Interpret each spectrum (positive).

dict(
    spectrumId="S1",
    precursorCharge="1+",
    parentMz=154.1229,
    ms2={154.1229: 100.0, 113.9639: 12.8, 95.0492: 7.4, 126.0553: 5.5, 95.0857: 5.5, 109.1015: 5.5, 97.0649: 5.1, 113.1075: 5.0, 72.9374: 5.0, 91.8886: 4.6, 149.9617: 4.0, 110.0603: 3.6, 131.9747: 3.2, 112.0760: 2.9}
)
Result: C9H16NO+; most likely C9H15NO as [M+H]+. No structure assigned. Retention 5.1 min.

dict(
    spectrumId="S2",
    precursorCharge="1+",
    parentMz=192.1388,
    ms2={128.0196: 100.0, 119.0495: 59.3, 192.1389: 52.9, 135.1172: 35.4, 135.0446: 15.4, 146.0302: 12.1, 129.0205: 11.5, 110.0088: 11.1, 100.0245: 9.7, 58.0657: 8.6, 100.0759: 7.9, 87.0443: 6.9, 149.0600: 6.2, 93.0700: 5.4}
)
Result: Best ion formula, uncertain: C12H18NO+. Much of the strong signal is not assigned to this ion. Retention 5.1 min.

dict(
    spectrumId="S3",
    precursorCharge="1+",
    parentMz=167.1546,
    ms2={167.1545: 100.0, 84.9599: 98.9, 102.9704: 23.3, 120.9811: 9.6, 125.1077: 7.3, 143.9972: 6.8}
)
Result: Best ion formula, uncertain: C10H19N2+. The call may need more than this one scan. Much of the strong signal is not assigned to this ion. Retention 5.1 min.

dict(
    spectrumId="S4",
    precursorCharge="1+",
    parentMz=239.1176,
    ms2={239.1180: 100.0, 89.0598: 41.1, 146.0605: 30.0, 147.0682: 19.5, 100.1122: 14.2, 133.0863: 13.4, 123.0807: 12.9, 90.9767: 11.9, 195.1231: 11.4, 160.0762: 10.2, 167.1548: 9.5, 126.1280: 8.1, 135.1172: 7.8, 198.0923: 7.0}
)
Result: Best ion formula, uncertain: C15H15N2O+. This scan alone may not settle the call. Retention 5.1 min.

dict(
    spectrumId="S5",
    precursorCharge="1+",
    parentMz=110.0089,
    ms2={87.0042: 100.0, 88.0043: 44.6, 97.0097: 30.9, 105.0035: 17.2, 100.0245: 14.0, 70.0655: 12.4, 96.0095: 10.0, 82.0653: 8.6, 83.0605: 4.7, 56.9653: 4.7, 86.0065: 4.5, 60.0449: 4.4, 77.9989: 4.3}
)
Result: Probably not a sample metabolite as such: magnesium adduct ion, MgC3H4NO2+. Retention 5.1 min.

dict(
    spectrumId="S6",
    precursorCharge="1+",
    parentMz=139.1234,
    ms2={139.1234: (100.0, "C8H15N2+ precursor"), 74.0967: (14.9, "C4H12N+"), 98.0966: (7.8, "C6H12N+"), 116.9722: 6.1, 111.0920: (5.0, "C6H11N2+"), 70.0655: (4.3, "C4H8N+"), 113.9640: 4.2, 97.0762: (4.2, "C5H9N2+"), 96.0808: (2.5, "C6H10N+"), 98.9614: 2.4, 124.1124: 2.1, 56.9653: 1.8, 121.0400: 1.6, 122.0606: 1.3}
)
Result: Best ion formula, uncertain: C8H15N2+. The call may need more than this one scan. Retention 5.2 min.

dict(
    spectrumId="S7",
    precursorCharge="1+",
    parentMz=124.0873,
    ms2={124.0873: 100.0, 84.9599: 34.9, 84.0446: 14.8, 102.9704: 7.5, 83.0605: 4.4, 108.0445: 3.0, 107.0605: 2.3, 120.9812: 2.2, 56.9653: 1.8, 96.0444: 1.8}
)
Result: Best ion formula, uncertain: C6H10N3+. The call may need more than this one scan. Retention 5.2 min.

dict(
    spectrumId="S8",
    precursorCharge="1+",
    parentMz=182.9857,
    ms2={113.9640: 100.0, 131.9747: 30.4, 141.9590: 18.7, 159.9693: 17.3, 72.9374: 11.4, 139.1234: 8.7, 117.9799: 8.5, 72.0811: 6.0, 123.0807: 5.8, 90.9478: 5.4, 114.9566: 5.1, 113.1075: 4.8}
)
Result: Reads as inorganic or metal-containing ion. Retention 5.3 min.

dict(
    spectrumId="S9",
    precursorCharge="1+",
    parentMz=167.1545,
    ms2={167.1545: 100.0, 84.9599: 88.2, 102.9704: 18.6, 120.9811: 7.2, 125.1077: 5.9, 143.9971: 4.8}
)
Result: Best ion formula, uncertain: C10H19N2+. The call may need more than this one scan. Much of the strong signal is not assigned to this ion. Retention 5.3 min.

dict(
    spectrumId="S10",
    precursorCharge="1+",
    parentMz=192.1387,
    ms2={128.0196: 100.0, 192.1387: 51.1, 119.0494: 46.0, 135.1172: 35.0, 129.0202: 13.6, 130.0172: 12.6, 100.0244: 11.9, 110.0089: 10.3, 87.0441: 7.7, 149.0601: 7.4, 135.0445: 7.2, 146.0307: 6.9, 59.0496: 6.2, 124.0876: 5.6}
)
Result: Best ion formula, uncertain: C12H18NO+. Much of the strong signal is not assigned to this ion. Retention 5.3 min.

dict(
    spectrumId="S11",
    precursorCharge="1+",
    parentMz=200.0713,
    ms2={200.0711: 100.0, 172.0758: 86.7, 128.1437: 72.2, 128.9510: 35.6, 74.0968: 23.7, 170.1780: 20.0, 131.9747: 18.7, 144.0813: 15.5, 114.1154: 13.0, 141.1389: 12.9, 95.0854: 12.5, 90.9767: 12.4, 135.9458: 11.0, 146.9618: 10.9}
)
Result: Neutral losses: CO to 172.0758. Small ions: 144.0813 C10H10N+. No confident formula. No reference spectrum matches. Retention 5.3 min.

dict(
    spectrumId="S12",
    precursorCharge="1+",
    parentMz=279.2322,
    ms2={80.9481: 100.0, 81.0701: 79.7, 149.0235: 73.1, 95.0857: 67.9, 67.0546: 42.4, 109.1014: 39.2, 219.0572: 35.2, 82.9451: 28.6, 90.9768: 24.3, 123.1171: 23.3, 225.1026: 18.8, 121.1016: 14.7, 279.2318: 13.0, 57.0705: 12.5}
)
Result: The ion is C18H31O2+. This scan alone may not settle the call. Retention 5.3 min.

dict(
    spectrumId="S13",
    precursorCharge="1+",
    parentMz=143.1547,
    ms2={121.9665: 100.0, 100.1122: (99.6, "C6H14N+"), 114.1154: 77.9, 72.0811: (42.6, "C4H10N+"), 103.9557: 22.5, 98.0966: (21.2, "C6H12N+"), 84.9598: 20.8, 143.1548: (19.2, "C8H19N2+ precursor"), 62.9295: 13.6, 79.0181: 12.1, 86.0966: (9.9, "C5H12N+"), 116.9722: 8.6, 85.0763: (7.0, "C4H9N2+"), 88.0235: 6.2}
)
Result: C8H19N2+; most likely C8H18N2 as [M+H]+. No structure assigned. Retention 5.4 min.

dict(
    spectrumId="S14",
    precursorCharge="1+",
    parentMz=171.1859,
    ms2={100.1122: (100.0, "C6H14N+"), 142.1469: 33.2, 89.0710: 19.6, 72.0447: 13.9, 171.1860: (12.3, "C10H23N2+ precursor"), 128.1438: (10.7, "C8H18N+"), 113.1075: (10.5, "C6H13N2+"), 88.9527: 9.7, 72.0811: (8.5, "C4H10N+"), 86.0967: (6.5, "C5H12N+"), 83.0858: (5.1, "C6H11+"), 148.9774: 4.9, 111.0807: 4.6, 143.1502: 4.2}
)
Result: C10H23N2+; most likely C10H22N2 as [M+H]+. No structure assigned. Retention 5.4 min.
Structure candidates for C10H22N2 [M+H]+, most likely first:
0.17 N,N,N',N'-tetraethylethene-1,2-diamine, CCN(C=CN(CC)CC)CC
0.83 other

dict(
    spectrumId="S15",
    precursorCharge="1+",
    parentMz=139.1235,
    ms2={139.1234: (100.0, "C8H15N2+ precursor"), 74.0968: (15.3, "C4H12N+"), 98.0966: (9.1, "C6H12N+"), 116.9722: 9.0, 70.0655: (5.7, "C4H8N+"), 111.0918: (5.2, "C6H11N2+"), 97.0762: (3.7, "C5H9N2+"), 113.9638: 3.3, 96.0808: (2.7, "C6H10N+"), 56.9653: 2.5, 121.0400: 2.4, 72.0811: (2.0, "C4H10N+"), 124.1125: 1.8, 122.0604: 1.7}
)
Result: Best ion formula, uncertain: C8H15N2+. The call may need more than this one scan. Retention 5.4 min.

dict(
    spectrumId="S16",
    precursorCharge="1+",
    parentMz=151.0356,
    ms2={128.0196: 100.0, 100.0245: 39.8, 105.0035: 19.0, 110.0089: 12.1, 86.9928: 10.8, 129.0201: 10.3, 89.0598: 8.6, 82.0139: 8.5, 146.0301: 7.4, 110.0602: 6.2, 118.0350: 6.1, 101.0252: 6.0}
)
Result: Probably not a sample metabolite as such: magnesium adduct ion, MgC5H7N2O2+. Retention 5.4 min.

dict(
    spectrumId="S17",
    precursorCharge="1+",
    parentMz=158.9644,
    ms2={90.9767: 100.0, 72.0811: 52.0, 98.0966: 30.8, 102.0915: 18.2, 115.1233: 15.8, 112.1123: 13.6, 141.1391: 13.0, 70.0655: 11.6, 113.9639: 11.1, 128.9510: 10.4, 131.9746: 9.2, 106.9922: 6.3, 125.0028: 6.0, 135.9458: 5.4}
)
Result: Reads as inorganic or metal-containing ion. This scan alone may not settle the call. Retention 5.4 min.

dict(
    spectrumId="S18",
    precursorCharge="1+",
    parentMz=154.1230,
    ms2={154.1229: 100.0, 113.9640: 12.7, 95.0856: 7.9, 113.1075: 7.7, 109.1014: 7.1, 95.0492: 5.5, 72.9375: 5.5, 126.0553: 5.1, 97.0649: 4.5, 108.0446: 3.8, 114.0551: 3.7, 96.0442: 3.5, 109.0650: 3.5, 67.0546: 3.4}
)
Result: Best ion formula, uncertain: C9H16NO+. Retention 5.5 min.

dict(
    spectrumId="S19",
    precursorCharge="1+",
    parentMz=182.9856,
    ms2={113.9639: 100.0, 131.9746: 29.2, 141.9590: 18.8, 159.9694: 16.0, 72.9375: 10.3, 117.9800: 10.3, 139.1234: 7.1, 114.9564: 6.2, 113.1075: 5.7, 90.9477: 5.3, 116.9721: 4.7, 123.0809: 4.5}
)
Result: Reads as inorganic or metal-containing ion. Retention 5.5 min.

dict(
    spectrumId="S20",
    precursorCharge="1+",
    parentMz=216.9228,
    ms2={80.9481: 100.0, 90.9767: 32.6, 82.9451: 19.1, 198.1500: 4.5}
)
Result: Probably not a sample metabolite as such: salt cluster ion, C2O2ClF3Na3+. Retention 5.5 min.

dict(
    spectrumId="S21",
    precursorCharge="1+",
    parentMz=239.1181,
    ms2={239.1180: (100.0, "C15H15N2O+ precursor"), 89.0598: 31.7, 146.0602: (30.1, "C9H8NO+"), 147.0681: (24.3, "C9H9NO+•"), 90.9767: 20.8, 100.1122: 17.1, 123.0806: (15.2, "C8H11O+"), 198.0918: (10.8, "C13H12NO+"), 118.0651: (10.6, "C8H8N+"), 211.1227: (9.0, "C14H15N2+"), 121.1014: 8.2, 133.0863: 7.3, 69.0702: (5.7, "C5H9+"), 57.0704: (4.9, "C4H9+")}
)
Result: Best ion formula, uncertain: C15H15N2O+. This scan alone may not settle the call. Retention 5.5 min.

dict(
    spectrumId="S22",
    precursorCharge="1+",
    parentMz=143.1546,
    ms2={121.9664: 100.0, 100.1122: (79.1, "C6H14N+"), 114.1154: 44.8, 72.0811: (30.4, "C4H10N+"), 103.9557: 18.8, 98.0966: (18.8, "C6H12N+"), 84.9599: 17.7, 143.1546: (13.5, "C8H19N2+ precursor"), 62.9295: 10.8, 79.0181: 10.4, 116.9722: 5.6, 86.0965: (5.2, "C5H12N+"), 88.0232: 5.2, 98.0602: 4.1}
)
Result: C8H19N2+; most likely C8H18N2 as [M+H]+. No structure assigned. Retention 5.5 min.

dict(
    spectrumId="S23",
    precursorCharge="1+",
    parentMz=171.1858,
    ms2={100.1122: (100.0, "C6H14N+"), 89.0710: 22.8, 142.1467: 21.7, 72.0447: 14.5, 171.1859: (12.8, "C10H23N2+ precursor"), 72.0811: (9.7, "C4H10N+"), 86.0965: (9.6, "C5H12N+"), 88.9527: 8.0, 101.1156: 5.6, 111.0806: 5.3, 83.0857: (5.3, "C6H11+"), 113.1076: (5.0, "C6H13N2+"), 148.9772: 4.4, 128.1437: (4.3, "C8H18N+")}
)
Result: C10H23N2+; most likely C10H22N2 as [M+H]+. No structure assigned. Retention 5.6 min.
Structure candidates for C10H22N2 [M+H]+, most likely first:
0.17 N,N,N',N'-tetraethylethene-1,2-diamine, CCN(C=CN(CC)CC)CC
0.83 other

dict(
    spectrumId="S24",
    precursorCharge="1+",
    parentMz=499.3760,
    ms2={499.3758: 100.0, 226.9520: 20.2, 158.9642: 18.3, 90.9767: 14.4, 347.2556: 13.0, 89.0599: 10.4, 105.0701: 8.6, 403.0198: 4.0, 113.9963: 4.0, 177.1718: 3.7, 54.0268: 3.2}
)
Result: Best ion formula, uncertain: C30H52NaO4+. This scan alone may not settle the call. Retention 5.6 min.

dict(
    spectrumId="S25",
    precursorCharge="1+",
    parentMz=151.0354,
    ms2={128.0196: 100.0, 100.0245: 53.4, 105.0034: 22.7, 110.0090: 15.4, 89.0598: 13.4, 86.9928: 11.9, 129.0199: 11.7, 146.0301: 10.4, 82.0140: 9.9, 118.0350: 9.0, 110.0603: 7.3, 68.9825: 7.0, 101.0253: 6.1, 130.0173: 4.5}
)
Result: Probably not a sample metabolite as such: magnesium adduct ion, MgC5H7N2O2+. Retention 5.6 min.

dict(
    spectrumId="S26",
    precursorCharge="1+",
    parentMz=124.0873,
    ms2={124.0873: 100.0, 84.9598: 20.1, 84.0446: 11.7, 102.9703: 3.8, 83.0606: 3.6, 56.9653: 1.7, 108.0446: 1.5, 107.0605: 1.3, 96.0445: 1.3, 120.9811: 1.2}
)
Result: Best ion formula, uncertain: C6H10N3+. The call may need more than this one scan. Retention 5.6 min.

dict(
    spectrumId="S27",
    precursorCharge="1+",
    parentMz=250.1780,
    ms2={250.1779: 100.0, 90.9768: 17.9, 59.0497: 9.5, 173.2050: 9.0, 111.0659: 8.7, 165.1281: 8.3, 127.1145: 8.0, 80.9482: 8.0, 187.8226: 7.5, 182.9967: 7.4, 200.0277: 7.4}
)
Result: The ion is C13H25NNaO2+. This ion alone may not settle the call. Retention 5.6 min.

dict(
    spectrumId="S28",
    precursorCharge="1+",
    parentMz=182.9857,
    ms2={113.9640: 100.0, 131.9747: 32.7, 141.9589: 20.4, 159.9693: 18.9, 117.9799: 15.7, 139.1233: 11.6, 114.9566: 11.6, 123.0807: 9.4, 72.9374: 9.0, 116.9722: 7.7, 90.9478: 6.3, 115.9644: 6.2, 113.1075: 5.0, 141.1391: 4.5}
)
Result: Reads as inorganic or metal-containing ion. Retention 5.7 min.

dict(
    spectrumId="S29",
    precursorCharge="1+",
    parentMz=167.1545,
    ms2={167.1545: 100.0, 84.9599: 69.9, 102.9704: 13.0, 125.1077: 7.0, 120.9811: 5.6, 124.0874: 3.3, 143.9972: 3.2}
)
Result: Best ion formula, uncertain: C10H19N2+. The call may need more than this one scan. Retention 5.7 min.

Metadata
Species: Homo sapiens
Acquired on: Q Exactive
Preparation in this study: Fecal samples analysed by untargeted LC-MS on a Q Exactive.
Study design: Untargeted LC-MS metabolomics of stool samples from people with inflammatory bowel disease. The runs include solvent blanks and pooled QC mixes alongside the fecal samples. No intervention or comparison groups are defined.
Material: feces
Clinical group: inflammatory bowel disease
Study: IBD Stool Samples Metabolomics
MassIVE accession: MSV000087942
